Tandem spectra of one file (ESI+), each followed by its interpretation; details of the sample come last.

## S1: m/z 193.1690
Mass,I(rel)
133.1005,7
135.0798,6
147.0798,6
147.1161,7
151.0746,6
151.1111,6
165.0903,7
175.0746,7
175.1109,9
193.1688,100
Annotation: Small ions: 147.1161 C11H15+, 133.1005 C10H13+. No formula scored well. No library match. Elutes at 279 s.

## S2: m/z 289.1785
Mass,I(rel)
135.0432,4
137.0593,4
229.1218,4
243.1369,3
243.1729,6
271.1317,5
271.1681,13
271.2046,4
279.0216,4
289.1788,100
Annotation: Likely formula C18H24O3 ([M+H]+, ion C18H25O3+). Elutes at 476 s.
Assigned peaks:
- 289.1788 = C18H25O3+ precursor
- 271.1681 = C18H23O2+ (loss of H2O)
- 243.1729 = C17H23O+ (loss of CH2O2)
- 243.1369 = C16H19O2+ (loss of C2H6O)
- 229.1218 = C15H17O2+ (loss of C3H8O)
- 137.0593 = C8H9O2+
- 135.0432 = C8H7O2+

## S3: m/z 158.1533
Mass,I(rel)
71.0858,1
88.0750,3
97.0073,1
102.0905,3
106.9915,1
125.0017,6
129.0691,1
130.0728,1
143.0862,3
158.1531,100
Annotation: Likely formula C9H19NO ([M+H]+, ion C9H20NO+). Elutes at 422 s.

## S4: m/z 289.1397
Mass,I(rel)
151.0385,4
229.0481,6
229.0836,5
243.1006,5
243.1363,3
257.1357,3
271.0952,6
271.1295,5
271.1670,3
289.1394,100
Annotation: Tentative composition C15H22NaO4+. Elutes at 315 s.

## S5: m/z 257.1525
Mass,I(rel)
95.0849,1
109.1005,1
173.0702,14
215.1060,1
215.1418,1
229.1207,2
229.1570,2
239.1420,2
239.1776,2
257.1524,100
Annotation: Composition C17H21O2+; not identified further. Elutes at 588 s.

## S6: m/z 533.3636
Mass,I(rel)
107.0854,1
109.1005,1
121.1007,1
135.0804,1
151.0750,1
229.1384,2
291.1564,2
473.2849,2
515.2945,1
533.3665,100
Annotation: Likely formula C26H54O9 ([M+Na]+, ion C26H54NaO9+). This ion alone may not settle the call. Elutes at 538 s.
Assigned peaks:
- 533.3665 = C26H54NaO9+ precursor
- 151.0750 = C9H11O2+
- 135.0804 = C9H11O+
- 121.1007 = C9H13+
- 109.1005 = C8H13+
- 107.0854 = C8H11+

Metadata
Source given for the study: environmental samples
Acquired on: LTQ Orbitrap Elite
This injection: material: sea spray aerosol on filter
Data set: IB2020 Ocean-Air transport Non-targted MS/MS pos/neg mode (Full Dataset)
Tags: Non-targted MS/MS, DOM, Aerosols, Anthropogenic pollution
